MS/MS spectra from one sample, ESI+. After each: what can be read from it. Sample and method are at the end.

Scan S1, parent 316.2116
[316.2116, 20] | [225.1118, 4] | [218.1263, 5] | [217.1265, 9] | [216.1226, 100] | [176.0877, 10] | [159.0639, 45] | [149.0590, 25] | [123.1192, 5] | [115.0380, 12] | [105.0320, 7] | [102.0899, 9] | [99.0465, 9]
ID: Tentatively COC(=O)CCC(=O)OCCN1C(C)(C)CC(O)CC1(C)C or a related isomer (C16H29NO5, [M+H]+). tR 1.4 min.
Possible structures for C16H29NO5 [M+H]+ (probability): COC(=O)CCC(=O)OCCN1C(C)(C)CC(O)CC1(C)C: 0.41 | C=C(CC(=O)OC)OOCCN1C(C)(C)CC(O)CC1(C)C: 0.07 | COC(=O)CCC(=O)OCCN1C(C)(C)CCC(O)C1(C)C: 0.05 | something else: 0.47
Peak assignments: 102.0899 = C5H12NO+ | 105.0320 = C7H5O+ | 115.0380 = C5H7O3+ | 149.0590 = C9H9O2+ (loss of C7H21NO3) | 159.0639 = C7H11O4+ (loss of C9H19NO) | 216.1226 = C10H18NO4+ (loss of C6H12O) | 316.2116 = C16H30NO5+ precursor

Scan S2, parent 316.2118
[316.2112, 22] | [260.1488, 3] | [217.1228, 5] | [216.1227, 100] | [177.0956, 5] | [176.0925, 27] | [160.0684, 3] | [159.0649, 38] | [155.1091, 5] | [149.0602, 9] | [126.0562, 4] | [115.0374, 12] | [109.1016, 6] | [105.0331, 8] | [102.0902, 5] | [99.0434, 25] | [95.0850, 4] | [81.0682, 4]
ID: [M+H]+ of C16H29NO5; best candidate, uncertain: COC(=O)CCC(=O)OCCN1C(C)(C)CC(O)CC1(C)C. tR 1.5 min.
Possible structures for C16H29NO5 [M+H]+ (probability): COC(=O)CCC(=O)OCCN1C(C)(C)CC(O)CC1(C)C: 0.52 | C=C(CC(=O)OC)OOCCN1C(C)(C)CC(O)CC1(C)C: 0.06 | COC(=O)CCC(=O)OCCN1C(C)(C)CCC(O)C1(C)C: 0.03 | something else: 0.39
Peak assignments: 95.0850 = C7H11+ | 99.0434 = C5H7O2+ | 102.0902 = C5H12NO+ | 105.0331 = C7H5O+ | 109.1016 = C8H13+ | 149.0602 = C9H9O2+ (loss of C7H21NO3) | 159.0649 = C7H11O4+ (loss of C9H19NO) | 176.0925 = C7H14NO4+ (loss of C9H16O) | 216.1227 = C10H18NO4+ (loss of C6H12O) | 217.1228 = C14H17O2+ (loss of C2H13NO3) | 316.2112 = C16H30NO5+ precursor

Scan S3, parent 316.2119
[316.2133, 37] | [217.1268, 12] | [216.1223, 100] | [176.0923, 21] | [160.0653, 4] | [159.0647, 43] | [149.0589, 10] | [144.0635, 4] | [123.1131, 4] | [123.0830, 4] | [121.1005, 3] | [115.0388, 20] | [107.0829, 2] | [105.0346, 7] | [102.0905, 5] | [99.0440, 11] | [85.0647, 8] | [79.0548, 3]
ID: [M+H]+ of C16H29NO5; best candidate, uncertain: COC(=O)CCC(=O)OCCN1C(C)(C)CC(O)CC1(C)C. tR 1.5 min.
Possible structures for C16H29NO5 [M+H]+ (probability): COC(=O)CCC(=O)OCCN1C(C)(C)CC(O)CC1(C)C: 0.53 | C=C(CC(=O)OC)OOCCN1C(C)(C)CC(O)CC1(C)C: 0.06 | COC(=O)CCC(=O)OCCN1C(C)(C)CCC(O)C1(C)C: 0.03 | something else: 0.38
Peak assignments: 85.0647 = C5H9O+ | 99.0440 = C5H7O2+ | 102.0905 = C5H12NO+ | 105.0346 = C7H5O+ | 115.0388 = C5H7O3+ | 149.0589 = C9H9O2+ (loss of C7H21NO3) | 159.0647 = C7H11O4+ (loss of C9H19NO) | 176.0923 = C7H14NO4+ (loss of C9H16O) | 216.1223 = C10H18NO4+ (loss of C6H12O) | 316.2133 = C16H30NO5+ precursor

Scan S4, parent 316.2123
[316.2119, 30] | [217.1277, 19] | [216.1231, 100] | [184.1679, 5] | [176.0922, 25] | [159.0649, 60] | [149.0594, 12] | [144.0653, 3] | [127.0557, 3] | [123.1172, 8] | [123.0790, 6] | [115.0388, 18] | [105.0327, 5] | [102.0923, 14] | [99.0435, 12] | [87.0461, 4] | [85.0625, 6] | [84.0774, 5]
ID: [M+H]+ of C16H29NO5; best candidate, uncertain: COC(=O)CCC(=O)OCCN1C(C)(C)CC(O)CC1(C)C. tR 1.6 min.
Possible structures for C16H29NO5 [M+H]+ (probability): COC(=O)CCC(=O)OCCN1C(C)(C)CC(O)CC1(C)C: 0.53 | C=C(CC(=O)OC)OOCCN1C(C)(C)CC(O)CC1(C)C: 0.06 | COC(=O)CCC(=O)OCCN1C(C)(C)CCC(O)C1(C)C: 0.03 | something else: 0.38
Peak assignments: 99.0435 = C5H7O2+ | 102.0923 = C5H12NO+ | 105.0327 = C7H5O+ | 115.0388 = C5H7O3+ | 123.1172 = C9H15+ (loss of C7H15NO5) | 149.0594 = C9H9O2+ (loss of C7H21NO3) | 159.0649 = C7H11O4+ (loss of C9H19NO) | 176.0922 = C7H14NO4+ (loss of C9H16O) | 184.1679 = C11H22NO+ (loss of C5H8O4) | 216.1231 = C10H18NO4+ (loss of C6H12O) | 316.2119 = C16H30NO5+ precursor

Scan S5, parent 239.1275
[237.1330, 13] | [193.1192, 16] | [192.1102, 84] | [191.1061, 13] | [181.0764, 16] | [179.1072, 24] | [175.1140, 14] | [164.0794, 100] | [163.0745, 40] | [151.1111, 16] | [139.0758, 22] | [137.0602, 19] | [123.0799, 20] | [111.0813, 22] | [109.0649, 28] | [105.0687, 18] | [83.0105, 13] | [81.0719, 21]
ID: C13H19O4+; most likely C13H18O4 as [M+H]+. No structure assigned. Much of the strong signal is not assigned to this ion. tR 2.5 min.

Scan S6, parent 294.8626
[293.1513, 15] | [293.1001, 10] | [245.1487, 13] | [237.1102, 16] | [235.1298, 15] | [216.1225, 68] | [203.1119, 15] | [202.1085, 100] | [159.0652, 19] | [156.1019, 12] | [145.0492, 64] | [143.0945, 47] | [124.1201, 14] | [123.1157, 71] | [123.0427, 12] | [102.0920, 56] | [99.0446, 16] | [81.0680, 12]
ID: No annotation. tR 2.7 min.

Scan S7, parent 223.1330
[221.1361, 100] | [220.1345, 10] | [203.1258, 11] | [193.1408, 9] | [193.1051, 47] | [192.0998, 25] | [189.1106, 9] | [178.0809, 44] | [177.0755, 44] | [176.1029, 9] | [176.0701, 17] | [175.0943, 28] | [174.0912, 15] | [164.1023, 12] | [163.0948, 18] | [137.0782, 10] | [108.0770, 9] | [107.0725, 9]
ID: The ion is C13H19O3+. A better scan would help confirm this. Much of the strong signal is not assigned to this ion. tR 2.7 min.

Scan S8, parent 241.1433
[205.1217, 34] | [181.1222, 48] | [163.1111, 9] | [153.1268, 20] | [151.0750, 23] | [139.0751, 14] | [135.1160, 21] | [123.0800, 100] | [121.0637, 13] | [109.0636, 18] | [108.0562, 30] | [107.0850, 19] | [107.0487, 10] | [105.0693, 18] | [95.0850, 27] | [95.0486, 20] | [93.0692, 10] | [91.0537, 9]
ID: C13H21O4+; most likely C13H20O4 as [M+H]+. No structure assigned. tR 2.9 min.
Peak assignments: 91.0537 = C7H7+ (loss of C6H14O4) | 93.0692 = C7H9+ (loss of C6H12O4) | 95.0486 = C6H7O+ (loss of C7H14O3) | 95.0850 = C7H11+ (loss of C6H10O4) | 105.0693 = C8H9+ (loss of C5H12O4) | 107.0487 = C7H7O+ (loss of C6H14O3) | 107.0850 = C8H11+ (loss of C5H10O4) | 109.0636 = C7H9O+ (loss of C6H12O3) | 121.0637 = C8H9O+ (loss of C5H12O3) | 135.1160 = C10H15+ (loss of C3H6O4) | 139.0751 = C8H11O2+ (loss of C5H10O2) | 151.0750 = C9H11O2+ (loss of C4H10O2) | 153.1268 = C10H17O+ (loss of C3H4O3) | 163.1111 = C11H15O+ (loss of C2H6O3) | 181.1222 = C11H17O2+ (loss of C2H4O2) | 205.1217 = C13H17O2+ (loss of 2 H2O)

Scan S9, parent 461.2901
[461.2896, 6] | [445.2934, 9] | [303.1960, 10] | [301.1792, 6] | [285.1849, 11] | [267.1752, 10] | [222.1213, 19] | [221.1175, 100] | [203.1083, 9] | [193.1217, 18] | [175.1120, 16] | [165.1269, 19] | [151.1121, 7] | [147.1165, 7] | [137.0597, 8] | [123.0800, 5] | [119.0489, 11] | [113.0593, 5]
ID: Ion formula probably C27H41O6+. tR 3.5 min.
Peak assignments: 113.0593 = C6H9O2+ | 119.0489 = C8H7O+ | 147.1165 = C11H15+ | 151.1121 = C10H15O+ | 165.1269 = C11H17O+ | 175.1120 = C12H15O+ | 193.1217 = C12H17O2+ | 221.1175 = C13H17O3+ | 267.1752 = C19H23O+ (loss of C8H18O5) | 285.1849 = C19H25O2+ (loss of C8H16O4) | 301.1792 = C19H25O3+ (loss of C8H16O3) | 303.1960 = C19H27O3+ (loss of C8H14O3) | 461.2896 = C27H41O6+ precursor

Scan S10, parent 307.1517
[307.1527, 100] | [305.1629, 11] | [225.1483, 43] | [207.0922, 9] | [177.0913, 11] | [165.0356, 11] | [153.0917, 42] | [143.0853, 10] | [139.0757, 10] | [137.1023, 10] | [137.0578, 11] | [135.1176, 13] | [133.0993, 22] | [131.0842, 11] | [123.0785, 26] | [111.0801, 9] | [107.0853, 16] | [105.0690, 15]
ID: C15H24NaO5+; most likely C15H24O5 as [M+Na]+. No structure assigned. Another ion of the same compound would help confirm this. tR 4.0 min.
Peak assignments: 105.0690 = C8H9+ | 107.0853 = C8H11+ | 111.0801 = C7H11O+ (loss of C8H13NaO4) | 131.0842 = C10H11+ (loss of C5H13NaO5) | 135.1176 = C10H15+ (loss of C5H9NaO5) | 139.0757 = C8H11O2+ (loss of C7H13NaO3) | 143.0853 = C11H11+ (loss of C4H13NaO5) | 153.0917 = C9H13O2+ (loss of C6H11NaO3) | 177.0913 = C11H13O2+ (loss of C4H11NaO3) | 225.1483 = C13H21O3+ (loss of C2H3NaO2) | 307.1527 = C15H24NaO5+ precursor

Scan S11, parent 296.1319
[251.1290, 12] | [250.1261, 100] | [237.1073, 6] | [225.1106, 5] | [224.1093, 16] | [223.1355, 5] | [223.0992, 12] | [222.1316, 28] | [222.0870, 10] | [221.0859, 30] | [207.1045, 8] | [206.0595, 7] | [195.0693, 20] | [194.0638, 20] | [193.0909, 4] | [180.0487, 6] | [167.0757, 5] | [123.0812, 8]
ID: C15H22NO3S+; most likely C15H21NO3S as [M+H]+. No structure assigned. tR 4.0 min.
Peak assignments: 180.0487 = C9H10NOS+ (loss of C6H12O2) | 194.0638 = C10H12NOS+ (loss of C5H10O2) | 207.1045 = C9H19O3S+ (loss of C6H3N) | 222.1316 = C13H20NS+ (loss of C2H2O3) | 224.1093 = C12H18NOS+ (loss of C3H4O2) | 250.1261 = C14H20NOS+ (loss of CH2O2)

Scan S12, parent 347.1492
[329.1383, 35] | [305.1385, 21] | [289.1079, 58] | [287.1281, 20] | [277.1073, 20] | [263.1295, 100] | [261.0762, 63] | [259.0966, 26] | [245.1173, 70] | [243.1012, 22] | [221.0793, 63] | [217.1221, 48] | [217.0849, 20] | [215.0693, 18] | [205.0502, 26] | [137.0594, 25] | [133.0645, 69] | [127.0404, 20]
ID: C19H23O6+; most likely C19H22O6 as [M+H]+. No structure assigned. tR 4.1 min.
Peak assignments: 133.0645 = C9H9O+ | 205.0502 = C11H9O4+ (loss of C8H14O2) | 215.0693 = C13H11O3+ (loss of C6H12O3) | 217.0849 = C13H13O3+ (loss of C6H10O3) | 217.1221 = C14H17O2+ (loss of C5H6O4) | 221.0793 = C12H13O4+ (loss of C7H10O2) | 243.1012 = C15H15O3+ (loss of C4H8O3) | 245.1173 = C15H17O3+ (loss of C4H6O3) | 259.0966 = C15H15O4+ (loss of C4H8O2) | 261.0762 = C14H13O5+ (loss of C5H10O) | 277.1073 = C15H17O5+ (loss of C4H6O) | 287.1281 = C17H19O4+ (loss of C2H4O2) | 289.1079 = C16H17O5+ (loss of C3H6O) | 305.1385 = C17H21O5+ (loss of C2H2O) | 329.1383 = C19H21O5+ (loss of H2O)

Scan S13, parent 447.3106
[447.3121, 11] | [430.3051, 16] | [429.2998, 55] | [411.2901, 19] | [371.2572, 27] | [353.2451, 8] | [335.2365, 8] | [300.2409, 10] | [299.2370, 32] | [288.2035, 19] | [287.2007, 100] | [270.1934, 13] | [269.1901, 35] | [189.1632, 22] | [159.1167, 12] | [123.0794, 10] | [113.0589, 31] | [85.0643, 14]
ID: C27H43O5+; most likely C27H42O5 as [M+H]+. No structure assigned. Likely class: Steroids and steroid derivatives. tR 4.2 min.
Peak assignments: 85.0643 = C5H9O+ | 113.0589 = C6H9O2+ | 159.1167 = C12H15+ | 189.1632 = C14H21+ | 269.1901 = C19H25O+ (loss of C8H18O4) | 287.2007 = C19H27O2+ (loss of C8H16O3) | 299.2370 = C21H31O+ (loss of C6H12O4) | 335.2365 = C24H31O+ (loss of C3H12O4) | 353.2451 = C24H33O2+ (loss of C3H10O3) | 371.2572 = C24H35O3+ (loss of C3H8O2) | 411.2901 = C27H39O3+ (loss of 2 H2O) | 429.2998 = C27H41O4+ (loss of H2O) | 447.3121 = C27H43O5+ precursor

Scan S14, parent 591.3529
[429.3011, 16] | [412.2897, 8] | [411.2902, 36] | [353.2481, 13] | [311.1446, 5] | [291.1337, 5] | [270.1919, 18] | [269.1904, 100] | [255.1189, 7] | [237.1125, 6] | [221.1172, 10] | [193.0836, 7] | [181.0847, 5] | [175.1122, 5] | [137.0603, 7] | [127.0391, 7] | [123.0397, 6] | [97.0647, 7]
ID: C33H51O9+; most likely C33H50O9 as [M+H]+. No structure assigned. Likely class: Steroids and steroid derivatives. tR 4.2 min.
Peak assignments: 97.0647 = C6H9O+ | 127.0391 = C6H7O3+ | 175.1122 = C12H15O+ | 181.0847 = C10H13O3+ | 221.1172 = C13H17O3+ | 269.1904 = C19H25O+ | 311.1446 = C23H19O+ | 353.2481 = C24H33O2+ | 411.2902 = C27H39O3+ (loss of C6H12O6) | 429.3011 = C27H41O4+ (loss of C6H10O5)

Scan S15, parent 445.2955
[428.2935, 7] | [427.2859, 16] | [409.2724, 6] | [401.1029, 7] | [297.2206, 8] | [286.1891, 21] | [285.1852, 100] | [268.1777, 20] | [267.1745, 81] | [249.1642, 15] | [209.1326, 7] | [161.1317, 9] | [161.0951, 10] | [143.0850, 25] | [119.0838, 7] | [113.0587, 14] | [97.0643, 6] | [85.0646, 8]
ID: C27H41O5+; most likely C27H40O5 as [M+H]+. No structure assigned. tR 4.4 min.
Peak assignments: 85.0646 = C5H9O+ | 97.0643 = C6H9O+ | 113.0587 = C6H9O2+ | 143.0850 = C11H11+ | 161.0951 = C11H13O+ | 161.1317 = C12H17+ | 209.1326 = C16H17+ | 267.1745 = C19H23O+ (loss of C8H18O4) | 285.1852 = C19H25O2+ (loss of C8H16O3) | 297.2206 = C21H29O+ (loss of C6H12O4) | 409.2724 = C27H37O3+ (loss of 2 H2O) | 427.2859 = C27H39O4+ (loss of H2O)

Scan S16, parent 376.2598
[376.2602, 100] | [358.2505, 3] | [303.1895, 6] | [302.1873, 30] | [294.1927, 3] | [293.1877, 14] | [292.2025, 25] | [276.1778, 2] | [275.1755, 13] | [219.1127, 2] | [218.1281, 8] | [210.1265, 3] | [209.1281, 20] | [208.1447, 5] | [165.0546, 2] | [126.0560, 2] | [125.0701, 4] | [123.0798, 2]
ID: [M+H]+ of C21H33N3O3; best candidate, uncertain: CC(C)(C)C(=O)Nc1cc(NC(=O)C(C)(C)C)cc(NC(=O)C(C)(C)C)c1. Likely class: Benzene and substituted derivatives. tR 4.5 min.
Possible structures for C21H33N3O3 [M+H]+ (probability): CC(C)(C)C(=O)Nc1cc(NC(=O)C(C)(C)C)cc(NC(=O)C(C)(C)C)c1: 0.70 | something else: 0.30
Peak assignments: 125.0701 = C6H9N2O+ | 126.0560 = C6H8NO2+ | 165.0546 = C9H9O3+ | 208.1447 = C11H18N3O+ (loss of C10H16O2) | 209.1281 = C11H17N2O2+ (loss of C10H17NO) | 218.1281 = C12H16N3O+ (loss of C9H18O2) | 219.1127 = C12H15N2O2+ (loss of C9H19NO) | 275.1755 = C16H23N2O2+ (loss of C5H11NO) | 292.2025 = C16H26N3O2+ (loss of C5H8O) | 358.2505 = C21H32N3O2+ (loss of H2O) | 376.2602 = C21H34N3O3+ precursor

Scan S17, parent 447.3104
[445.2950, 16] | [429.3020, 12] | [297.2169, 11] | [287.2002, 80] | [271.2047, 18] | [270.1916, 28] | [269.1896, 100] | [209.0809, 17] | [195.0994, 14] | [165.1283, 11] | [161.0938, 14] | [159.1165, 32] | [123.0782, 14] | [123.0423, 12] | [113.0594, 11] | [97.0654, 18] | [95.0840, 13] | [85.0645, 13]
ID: C27H43O5+; most likely C27H42O5 as [M+H]+. No structure assigned. tR 4.5 min.
Peak assignments: 85.0645 = C5H9O+ | 97.0654 = C6H9O+ | 113.0594 = C6H9O2+ | 159.1165 = C12H15+ | 165.1283 = C11H17O+ | 269.1896 = C19H25O+ (loss of C8H18O4) | 271.2047 = C19H27O+ (loss of C8H16O4) | 287.2002 = C19H27O2+ (loss of C8H16O3) | 429.3020 = C27H41O4+ (loss of H2O)

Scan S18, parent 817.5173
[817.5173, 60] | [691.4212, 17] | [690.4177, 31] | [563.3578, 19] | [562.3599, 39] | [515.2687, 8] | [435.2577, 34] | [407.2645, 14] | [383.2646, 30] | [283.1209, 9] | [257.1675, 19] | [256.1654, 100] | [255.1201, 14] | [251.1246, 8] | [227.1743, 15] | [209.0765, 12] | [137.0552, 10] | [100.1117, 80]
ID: Ion formula probably C41H69N8O9+. tR 4.7 min.
Peak assignments: 100.1117 = C6H14N+ | 227.1743 = C12H23N2O2+ | 256.1654 = C12H22N3O3+ | 283.1209 = C20H15N2+ | 817.5173 = C41H69N8O9+ precursor

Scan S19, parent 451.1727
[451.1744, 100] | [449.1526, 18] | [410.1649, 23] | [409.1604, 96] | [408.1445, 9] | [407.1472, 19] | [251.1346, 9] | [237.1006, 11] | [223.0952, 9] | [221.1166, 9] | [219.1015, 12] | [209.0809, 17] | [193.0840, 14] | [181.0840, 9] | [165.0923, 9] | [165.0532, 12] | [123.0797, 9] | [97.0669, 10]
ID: Ion formula probably C24H28NaO7+. tR 4.8 min.
Peak assignments: 219.1015 = C13H15O3+ | 221.1166 = C13H17O3+ | 409.1604 = C22H26NaO6+ (loss of C2H2O) | 451.1744 = C24H28NaO7+ precursor

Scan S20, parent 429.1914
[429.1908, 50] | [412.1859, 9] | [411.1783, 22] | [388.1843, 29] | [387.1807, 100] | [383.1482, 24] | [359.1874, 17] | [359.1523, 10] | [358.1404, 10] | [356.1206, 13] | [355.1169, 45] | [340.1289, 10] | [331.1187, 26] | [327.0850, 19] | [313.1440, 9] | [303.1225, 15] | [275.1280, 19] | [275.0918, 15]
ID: Ion formula probably C24H29O7+. tR 4.8 min.
Peak assignments: 275.0918 = C15H15O5+ (loss of C9H14O2) | 275.1280 = C16H19O4+ (loss of C8H10O3) | 303.1225 = C17H19O5+ (loss of C7H10O2) | 313.1440 = C19H21O4+ (loss of C5H8O3) | 327.0850 = C18H15O6+ (loss of C6H14O) | 331.1187 = C18H19O6+ (loss of C6H10O) | 355.1169 = C20H19O6+ (loss of C4H10O) | 359.1874 = C21H27O5+ (loss of C3H2O2) | 383.1482 = C22H23O6+ (loss of C2H6O) | 387.1807 = C22H27O6+ (loss of C2H2O) | 411.1783 = C24H27O6+ (loss of H2O) | 429.1908 = C24H29O7+ precursor

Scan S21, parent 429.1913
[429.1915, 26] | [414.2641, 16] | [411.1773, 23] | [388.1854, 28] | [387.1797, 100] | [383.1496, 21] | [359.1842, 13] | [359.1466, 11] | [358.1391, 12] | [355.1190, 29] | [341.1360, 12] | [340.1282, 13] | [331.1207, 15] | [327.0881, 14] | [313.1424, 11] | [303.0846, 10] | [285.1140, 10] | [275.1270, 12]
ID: Ion formula probably C24H29O7+. tR 4.8 min.
Peak assignments: 275.1270 = C16H19O4+ (loss of C8H10O3) | 303.0846 = C16H15O6+ (loss of C8H14O) | 313.1424 = C19H21O4+ (loss of C5H8O3) | 327.0881 = C18H15O6+ (loss of C6H14O) | 341.1360 = C20H21O5+ (loss of C4H8O2) | 355.1190 = C20H19O6+ (loss of C4H10O) | 359.1466 = C20H23O6+ (loss of C4H6O) | 359.1842 = C21H27O5+ (loss of C3H2O2) | 383.1496 = C22H23O6+ (loss of C2H6O) | 387.1797 = C22H27O6+ (loss of C2H2O) | 411.1773 = C24H27O6+ (loss of H2O) | 429.1915 = C24H29O7+ precursor

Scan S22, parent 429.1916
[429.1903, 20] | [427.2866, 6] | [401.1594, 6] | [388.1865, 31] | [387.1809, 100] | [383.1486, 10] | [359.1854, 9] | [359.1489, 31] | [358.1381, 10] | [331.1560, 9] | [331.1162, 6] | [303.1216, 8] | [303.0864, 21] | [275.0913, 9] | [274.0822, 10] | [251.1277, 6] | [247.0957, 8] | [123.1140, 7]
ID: Ion formula probably C24H29O7+. tR 4.9 min.
Peak assignments: 247.0957 = C14H15O4+ (loss of C10H14O3) | 251.1277 = C14H19O4+ (loss of C10H10O3) | 275.0913 = C15H15O5+ (loss of C9H14O2) | 303.0864 = C16H15O6+ (loss of C8H14O) | 303.1216 = C17H19O5+ (loss of C7H10O2) | 331.1162 = C18H19O6+ (loss of C6H10O) | 331.1560 = C19H23O5+ (loss of C5H6O2) | 359.1489 = C20H23O6+ (loss of C4H6O) | 359.1854 = C21H27O5+ (loss of C3H2O2) | 383.1486 = C22H23O6+ (loss of C2H6O) | 387.1809 = C22H27O6+ (loss of C2H2O) | 401.1594 = C22H25O7+ (loss of C2H4) | 429.1903 = C24H29O7+ precursor

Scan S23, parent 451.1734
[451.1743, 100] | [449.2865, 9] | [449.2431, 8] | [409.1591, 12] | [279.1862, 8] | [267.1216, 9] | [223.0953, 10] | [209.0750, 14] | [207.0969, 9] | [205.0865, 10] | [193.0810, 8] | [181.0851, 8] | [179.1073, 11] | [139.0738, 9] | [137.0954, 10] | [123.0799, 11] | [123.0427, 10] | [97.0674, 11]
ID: Ion formula probably C24H28NaO7+. A better scan would help confirm this. tR 4.9 min.
Possible structures for C24H28O7 [M+Na]+ (probability): COc1cc(CC(C)C(C)C(=O)c2ccc(OC(C)=O)c(OC)c2)ccc1OC(C)=O: 0.13 | COc1cc2c(c(OC(C)=O)c1OC)-c1c(cc3c(c1OC)OCO3)CC(C)C(C)C2: 0.03 | something else: 0.84
Peak assignments: 137.0954 = C9H13O+ | 179.1073 = C11H15O2+ | 181.0851 = C10H13O3+ | 205.0865 = C12H13O3+ | 409.1591 = C22H26NaO6+ (loss of C2H2O) | 451.1743 = C24H28NaO7+ precursor

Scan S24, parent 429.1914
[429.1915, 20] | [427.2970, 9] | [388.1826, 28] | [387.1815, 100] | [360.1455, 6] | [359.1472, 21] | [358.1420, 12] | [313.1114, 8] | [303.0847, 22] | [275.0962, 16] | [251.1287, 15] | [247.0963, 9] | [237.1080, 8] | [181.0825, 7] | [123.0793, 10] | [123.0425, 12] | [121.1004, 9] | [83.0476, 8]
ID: Ion formula probably C24H29O7+. tR 4.9 min.
Peak assignments: 121.1004 = C9H13+ | 247.0963 = C14H15O4+ (loss of C10H14O3) | 251.1287 = C14H19O4+ (loss of C10H10O3) | 303.0847 = C16H15O6+ (loss of C8H14O) | 359.1472 = C20H23O6+ (loss of C4H6O) | 387.1815 = C22H27O6+ (loss of C2H2O) | 429.1915 = C24H29O7+ precursor

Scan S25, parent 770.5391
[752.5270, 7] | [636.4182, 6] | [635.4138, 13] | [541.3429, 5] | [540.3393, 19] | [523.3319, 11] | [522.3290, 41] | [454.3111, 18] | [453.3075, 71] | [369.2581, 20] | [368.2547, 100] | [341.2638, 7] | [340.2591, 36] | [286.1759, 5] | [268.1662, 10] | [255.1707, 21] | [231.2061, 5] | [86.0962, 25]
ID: Tentatively CCCCCCCC(=O)NCC(=O)NC(C)C(=O)NC(CC(C)C)C(=O)NC(C)(C)C(=O)NC(CO)C(=O)NC(C(=O)NC(CO)CC(C)C)C(C)CC or a related isomer (C38H71N7O9, [M+H]+). tR 5.0 min.
Possible structures for C38H71N7O9 [M+H]+ (probability): CCCCCCCC(=O)NCC(=O)NC(C)C(=O)NC(CC(C)C)C(=O)NC(C)(C)C(=O)NC(CO)C(=O)NC(C(=O)NC(CO)CC(C)C)C(C)CC: 0.23 | something else: 0.77
Peak assignments: 86.0962 = C5H12N+ | 231.2061 = C12H27N2O2+ | 255.1707 = C13H23N2O3+ | 268.1662 = C13H22N3O3+ | 340.2591 = C18H34N3O3+ | 522.3290 = C26H44N5O6+ | 540.3393 = C26H46N5O7+ | 752.5270 = C38H70N7O8+ (loss of H2O)

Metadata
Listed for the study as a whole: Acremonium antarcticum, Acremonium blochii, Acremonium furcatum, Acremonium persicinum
Acquired on: impact HD
Study design: Fungal isolates from a culture collection were grown on a Cheerios-based medium and profiled by LC-MS/MS for molecular networking. The runs include many fungal isolates, medium-only Cheerios controls, blanks and pooled QC.
Preparation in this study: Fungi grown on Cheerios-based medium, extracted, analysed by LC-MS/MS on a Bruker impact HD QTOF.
Method: LC-MS/MS, Bruker impact HD
Medium: Cheerios-based medium
Study: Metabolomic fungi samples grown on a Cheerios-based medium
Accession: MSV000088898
